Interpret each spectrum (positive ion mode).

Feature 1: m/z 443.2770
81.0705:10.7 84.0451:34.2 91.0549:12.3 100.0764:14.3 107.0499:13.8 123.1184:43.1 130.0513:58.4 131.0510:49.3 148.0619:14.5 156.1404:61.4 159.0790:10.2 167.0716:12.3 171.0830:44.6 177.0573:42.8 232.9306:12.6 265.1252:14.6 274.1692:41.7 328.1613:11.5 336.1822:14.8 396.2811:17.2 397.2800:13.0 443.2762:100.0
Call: Small ions: 107.0499 C7H7O+, 100.0764 C5H10NO+, 91.0549 C7H7+, 84.0451 C4H6NO+, 81.0705 C6H9+. Commonly read as 91.0549 (benzyl or tropylium), 84.0451 (glutamate or glutamine fragment), though other structures fit. tR 252 s.

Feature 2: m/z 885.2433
109.0285:3.8(C6H5O2+) 127.0392:2.7(C6H7O3+) 145.0285:13.8(C9H5O2+) 149.0211:7.4(C6H6NaO3+) 169.0497:4.7(C8H9O4+) 177.0547:41.9(C10H9O3+) 178.0582:4.3 199.0366:19.6(C10H8NaO3+) 200.0401:2.5 259.0583:2.9(C12H12NaO5+) 329.0847:4.4(C12H18NaO9+) 343.0792:59.6(C16H16NaO7+) 344.0825:11.7 385.0891:5.5(C18H18NaO8+) 579.1475:7.3 597.1575:6.5 885.2430:100.0(precursor)
Call: Tentatively COc1cc(C=CC(=O)OCC2OC(COC(C)=O)(OC3OC(COC(C)=O)C(O)C(OC(C)=O)C3OC(C)=O)C(OC(=O)C=Cc3ccc(O)c(OC)c3)C2O)ccc1O or a related isomer (C40H46O21, [M+Na]+). Estimated probability 0.53. tR 249 s.
Chance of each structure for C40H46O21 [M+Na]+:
- COc1cc(C=CC(=O)OCC2OC(COC(C)=O)(OC3OC(COC(C)=O)C(OC(C)=O)C(O)C3OC(C)=O)C(OC(=O)C=Cc3ccc(O)c(OC)c3)C2O)ccc1O: 0.30
- COc1cc(C=CC(=O)OCC2OC(COC(C)=O)(OC3OC(COC(C)=O)C(O)C(OC(C)=O)C3OC(C)=O)C(OC(=O)C=Cc3ccc(O)c(OC)c3)C2O)ccc1O: 0.19
- COc1cc(C=CC(=O)OCC2OC(COC(C)=O)(OC3OC(COC(C)=O)C(OC(C)=O)C(OC(C)=O)C3O)C(OC(=O)C=Cc3ccc(O)c(OC)c3)C2O)ccc1O: 0.12
- COc1cc(C=CC(=O)OCC2OC(CO)(OC3OC(COC(C)=O)C(OC(C)=O)C(OC(C)=O)C3OC(C)=O)C(OC(=O)C=Cc3ccc(O)c(OC)c3)C2O)ccc1O: 0.06
- not listed: 0.33

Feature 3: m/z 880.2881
109.0285:16.2(C6H5O2+) 127.0390:8.7(C6H7O3+) 145.0284:15.3(C9H5O2+) 169.0496:15.8(C8H9O4+) 177.0547:100.0(C10H9O3+) 178.0580:11.1 303.0857:5.4(C16H15O6+) 345.0971:7.8(C18H17O7+)
Call: Tentatively COc1cc(C=CC(=O)OCC2OC(COC(C)=O)(OC3OC(COC(C)=O)C(O)C(OC(C)=O)C3OC(C)=O)C(OC(=O)C=Cc3ccc(O)c(OC)c3)C2O)ccc1O or a related isomer (C40H46O21, [M+NH4]+). Estimated probability 0.53. tR 250 s.
Chance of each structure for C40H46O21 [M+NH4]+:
- COc1cc(C=CC(=O)OCC2OC(COC(C)=O)(OC3OC(COC(C)=O)C(OC(C)=O)C(O)C3OC(C)=O)C(OC(=O)C=Cc3ccc(O)c(OC)c3)C2O)ccc1O: 0.30
- COc1cc(C=CC(=O)OCC2OC(COC(C)=O)(OC3OC(COC(C)=O)C(O)C(OC(C)=O)C3OC(C)=O)C(OC(=O)C=Cc3ccc(O)c(OC)c3)C2O)ccc1O: 0.19
- COc1cc(C=CC(=O)OCC2OC(COC(C)=O)(OC3OC(COC(C)=O)C(OC(C)=O)C(OC(C)=O)C3O)C(OC(=O)C=Cc3ccc(O)c(OC)c3)C2O)ccc1O: 0.09
- not listed: 0.42

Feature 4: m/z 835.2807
95.0865:5.5(C7H11+) 117.0348:7.8 140.0699:5.6 145.0284:42.7(C9H5O2+) 147.0460:7.0 167.0704:16.9(C9H11O3+) 177.0547:100.0(C10H9O3+) 178.0588:8.7 181.0496:56.0(C9H9O4+) 182.0544:4.0 191.0733:7.6 207.0670:4.3 217.0895:6.7 233.0842:6.1 235.1004:13.9 365.1082:8.5(C14H21O11+) 385.1352:8.3(C14H25O12+) 397.1284:13.9(C22H21O7+) 401.1309:7.4 415.1406:14.3(C22H23O8+) 575.5038:14.6 576.5189:6.1
Call: Ion C43H47O17+, likely [M+H]+ of C43H46O17; structure open. Estimated probability 0.80. tR 254 s.

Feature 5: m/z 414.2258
81.0705:2.8(C6H9+) 97.0658:2.1(C6H9O+) 102.0925:1.9 107.0500:3.1(C7H7O+) 109.1012:2.0(C8H13+) 113.8829:1.9 119.1416:2.1 147.0452:1.8 167.0721:7.9(C12H9N+•) 181.0515:3.8(C12H7NO+•) 202.1102:3.4 217.9641:1.8 248.1266:14.5(C12H19NNaO3+ (C10H14O2 lost)) 301.1430:2.2(C18H21O4+ (C4H12NNaO lost)) 387.1514:2.1 387.2084:2.3 414.2256:100.0(precursor)
Call: Ion formula probably C22H33NNaO5+. This scan alone may not settle the call. Estimated probability 0.72. tR 242 s.
Chance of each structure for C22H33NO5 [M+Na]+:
- O=C(CC1CCC2(CC1)OOC1(O2)C2CC3CC(C2)CC1C3)N1CCOCC1: 0.08
- O=C(CC1CCCC2(C1)OOC1(O2)C2CC3CC(C2)CC1C3)N1CCOCC1: 0.03
- not listed: 0.89

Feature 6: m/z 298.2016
81.0707:7.3(C6H9+) 95.0862:6.4(C7H11+) 107.0864:5.1(C8H11+ (C8H17NO4 lost)) 109.1022:21.3 119.0868:12.8 121.1023:6.7 136.1139:22.1 137.0974:14.5 154.1240:4.4 164.1086:5.2 165.0908:26.6(C10H13O2+ (C6H15NO2 lost)) 178.1242:4.7 182.1176:43.2(C10H16NO2+ (C6H12O2 lost)) 183.1035:7.6 213.0458:5.3 224.1313:13.8 232.9307:5.6 238.1803:51.8(C14H24NO2+ (C2H4O2 lost)) 239.1658:5.1 256.1905:100.0(C14H26NO3+ (C2H2O lost)) 257.1977:22.9 298.1999:31.7(precursor)
Call: Ion formula probably C16H28NO4+. Estimated probability 0.81. tR 253 s.

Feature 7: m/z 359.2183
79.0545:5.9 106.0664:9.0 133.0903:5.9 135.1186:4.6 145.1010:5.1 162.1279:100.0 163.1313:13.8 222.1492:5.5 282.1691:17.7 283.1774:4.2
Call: Ion formula probably C20H32NaO4+. Another ion of the same compound would help confirm this. Much of the strong signal is not assigned to this ion. tR 253 s.

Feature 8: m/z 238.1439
109.0649:4.4(C7H9O+ (C6H11NO2 lost)) 136.1120:4.6(C9H14N+ (C4H6O3 lost)) 137.0963:4.8(C9H13O+ (C4H7NO2 lost)) 178.1227:100.0(C11H16NO+ (C2H4O2 lost)) 179.1262:14.5 238.1438:82.5(precursor)
Call: Ion C13H20NO3+, likely [M+H]+ of C13H19NO3; structure open. Estimated probability 0.77. tR 247 s.

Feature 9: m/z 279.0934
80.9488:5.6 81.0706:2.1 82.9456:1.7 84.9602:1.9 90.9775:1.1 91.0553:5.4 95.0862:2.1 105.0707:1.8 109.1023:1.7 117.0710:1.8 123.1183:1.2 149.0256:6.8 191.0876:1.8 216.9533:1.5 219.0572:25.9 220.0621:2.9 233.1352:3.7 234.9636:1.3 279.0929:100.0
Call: Ion formula probably C18H16OP+. This scan alone may not settle the call. tR 248 s.

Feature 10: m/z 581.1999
91.0547:7.2(C7H7+) 119.0501:15.7(C8H7O+) 121.0652:6.1(C8H9O+) 125.0603:5.4(C7H9O2+) 127.0391:4.8(C6H7O3+) 145.0299:5.0 147.0442:100.0(C9H7O2+) 148.0485:6.4 149.0617:27.4 167.0716:6.8 177.0547:33.9(C10H9O3+) 181.0514:6.5 181.0883:21.9 207.0677:7.9 207.1049:5.8 209.0810:39.9(C11H13O4+) 333.9438:5.8 353.1946:5.0 353.2352:30.6 354.2366:7.4 385.1328:5.4 417.1588:7.5
Call: Ion formula probably C31H33O11+. Estimated probability 0.51. tR 245 s.

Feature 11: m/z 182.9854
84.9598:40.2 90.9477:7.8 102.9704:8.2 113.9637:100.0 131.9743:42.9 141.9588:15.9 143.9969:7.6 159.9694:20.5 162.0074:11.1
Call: Likely inorganic or metal-containing ion. Estimated probability 0.80. tR 243 s.

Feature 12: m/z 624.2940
91.0551:3.6(C7H7+) 119.0500:4.3(C8H7O+) 145.0302:18.1 147.0440:55.4(C9H7O2+) 177.0546:85.3(C10H9O3+) 184.0761:7.7 209.0836:4.1 221.0571:9.3 265.1590:8.2 278.0789:14.0 349.1845:4.0 351.1956:18.1 365.1087:4.3 477.2482:3.8 495.1834:4.3 495.2495:89.6(C23H40N2NaO6S+ (C5H7NO3 lost)) 496.2516:24.9 497.2630:8.3 579.2776:4.3 624.2921:100.0(precursor)
Call: Ion formula probably C28H47N3NaO9S+. This scan alone may not settle the call. Estimated probability 0.81. tR 244 s.

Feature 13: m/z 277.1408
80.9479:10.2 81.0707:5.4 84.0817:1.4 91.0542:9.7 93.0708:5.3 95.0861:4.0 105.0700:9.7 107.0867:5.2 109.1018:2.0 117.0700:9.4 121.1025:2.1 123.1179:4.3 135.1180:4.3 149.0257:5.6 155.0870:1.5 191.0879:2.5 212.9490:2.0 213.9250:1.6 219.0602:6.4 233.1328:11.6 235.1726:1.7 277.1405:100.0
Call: Small ions: 109.1018 C8H13+, 105.0700 C8H9+, 95.0861 C7H11+, 93.0708 C7H9+, 91.0542 C7H7+, 84.0817 C5H10N+, 81.0707 C6H9+. Commonly read as 91.0542 (benzyl or tropylium), though other structures fit. tR 251 s.

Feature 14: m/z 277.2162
80.9488:18.1 81.0701:40.1(C6H9+ (C12H20O2 lost)) 83.0864:17.2(C6H11+ (C12H18O2 lost)) 91.0543:48.1(C7H7+ (C11H22O2 lost)) 93.0700:35.2(C7H9+ (C11H20O2 lost)) 95.0856:27.2(C7H11+ (C11H18O2 lost)) 105.0699:40.9(C8H9+ (C10H20O2 lost)) 107.0867:20.1 109.1025:17.9 111.0805:64.4(C7H11O+ (C11H18O lost)) 117.0698:26.9(C9H9+ (C9H20O2 lost)) 121.1015:25.0(C9H13+ (C9H16O2 lost)) 133.1013:21.9(C10H13+ (C8H16O2 lost)) 135.1171:27.2(C10H15+ (C8H14O2 lost)) 147.1185:18.1 149.0237:18.6 149.1344:16.7 178.1226:40.0 191.0882:15.7 233.1328:41.3 238.1440:73.6 277.2159:100.0(precursor)
Call: Ion formula C18H29O2+; adduct and structure open. Estimated probability 1.00. tR 244 s.

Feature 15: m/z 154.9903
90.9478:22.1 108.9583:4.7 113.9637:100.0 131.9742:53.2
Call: Likely inorganic or metal-containing ion. Estimated probability 0.80. tR 252 s.

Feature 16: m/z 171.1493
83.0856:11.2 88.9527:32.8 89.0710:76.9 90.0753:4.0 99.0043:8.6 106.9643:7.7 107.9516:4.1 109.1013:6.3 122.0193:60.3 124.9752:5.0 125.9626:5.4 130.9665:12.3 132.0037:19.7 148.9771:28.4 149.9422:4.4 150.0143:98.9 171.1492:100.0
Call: Ion formula probably C9H19N2O+. Possibly formed in the source. Much of the strong signal is not assigned to this ion. tR 244 s.

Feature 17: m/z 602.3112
81.0701:6.7(C6H9+) 95.0856:6.9(C7H11+) 224.1113:6.4(C12H18NOS+) 231.0434:5.1 242.1211:23.2(C12H20NO2S+) 243.1241:4.3 277.2162:6.9(C18H29O2+) 295.2316:4.5 326.2150:4.2(C18H32NO2S+) 335.2097:4.9 344.1399:13.9(C15H24N2O5S+•) 345.1524:5.0 352.2303:17.1(C20H34NO2S+) 353.2383:4.1 370.2415:5.6(C20H36NO3S+) 455.2575:100.0(C23H39N2O5S+ (C5H9NO4 lost)) 456.2609:31.4 457.2676:7.8 527.2776:5.6(C26H43N2O7S+ (C2H5NO2 lost))
Call: Ion formula probably C28H48N3O9S+. Another ion of the same compound would help confirm this. Estimated probability 0.69. tR 246 s.

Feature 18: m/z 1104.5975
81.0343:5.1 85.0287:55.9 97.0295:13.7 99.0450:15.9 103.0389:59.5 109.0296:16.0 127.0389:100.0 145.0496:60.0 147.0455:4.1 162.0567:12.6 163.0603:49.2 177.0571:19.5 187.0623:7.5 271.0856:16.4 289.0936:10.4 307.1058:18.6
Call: Small ions: 103.0389 C4H7O3+, 99.0450 C5H7O2+, 85.0287 C4H5O2+, 81.0343 C5H5O+. tR 254 s.

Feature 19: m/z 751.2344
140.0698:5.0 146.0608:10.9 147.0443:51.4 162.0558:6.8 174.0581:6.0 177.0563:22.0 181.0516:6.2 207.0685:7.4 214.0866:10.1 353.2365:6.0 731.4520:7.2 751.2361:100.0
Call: Ion formula C40H40NaO13+; adduct and structure open. Another ion of the same compound would help confirm this. tR 245 s.

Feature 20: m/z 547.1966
91.0544:4.5(C7H7+) 107.0491:6.6(C7H7O+) 119.0493:12.2(C8H7O+) 147.0442:100.0(C9H7O2+) 148.0474:10.4 167.0727:10.6 229.0862:6.6(C14H13O3+) 231.1015:7.4(C14H15O3+) 263.1060:4.8(C18H15O2+) 291.1007:6.6(C19H15O3+) 323.1271:4.2(C20H19O4+) 336.0984:4.6 337.1071:4.1(C20H17O5+) 351.1227:8.5(C21H19O5+ (C10H12O4 lost)) 368.1262:7.9 383.1492:45.6(C22H23O6+ (C9H8O3 lost)) 384.1528:12.3
Call: Ion C31H31O9+, likely [M+H]+ of C31H30O9; structure open. Estimated probability 0.74. tR 244 s.

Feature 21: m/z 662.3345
76.0218:17.9(C2H6NS+) 109.1013:17.7(C8H13+) 116.0166:10.2(C4H6NOS+) 119.0856:14.8(C9H11+) 137.0962:46.8(C9H13O+) 162.0222:25.8(C5H8NO3S+) 168.0842:10.1(C9H14NS+) 179.0487:31.3 201.1483:10.0(C11H21O3+) 231.0432:12.3 233.0591:25.0 282.1519:11.7(C15H24NO2S+) 285.1259:16.2 308.0902:12.0 337.1893:10.1 348.1994:22.8(C20H30NO2S+) 380.2257:30.3(C21H34NO3S+) 483.2526:31.8 484.2545:10.2 515.2787:100.0(C25H43N2O7S+ (C5H9NO4 lost)) 516.2819:28.3 587.3005:16.8(C28H47N2O9S+ (C2H5NO2 lost))
Call: Ion formula probably C30H52N3O11S+. Estimated probability 0.77. tR 247 s.

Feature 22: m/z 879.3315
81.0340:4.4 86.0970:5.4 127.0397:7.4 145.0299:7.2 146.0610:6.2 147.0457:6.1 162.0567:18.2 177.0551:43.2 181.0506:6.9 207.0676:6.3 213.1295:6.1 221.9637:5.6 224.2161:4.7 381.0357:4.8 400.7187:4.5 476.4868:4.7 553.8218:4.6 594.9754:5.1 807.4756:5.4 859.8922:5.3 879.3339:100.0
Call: Small ions: 127.0397 C6H7O3+, 86.0970 C5H12N+, 81.0340 C5H5O+. tR 243 s.

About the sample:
Sample origin: Zea mays with Bacillus subtilis
Acquired on: Q-Exactive
Preparation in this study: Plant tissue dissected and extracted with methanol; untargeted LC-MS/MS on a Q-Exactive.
Extract: methanol
Material: corn plant tissue
Treatment: Bacillus subtilis inoculation
Dataset: Corn-Bacillus Interaction V
Keywords: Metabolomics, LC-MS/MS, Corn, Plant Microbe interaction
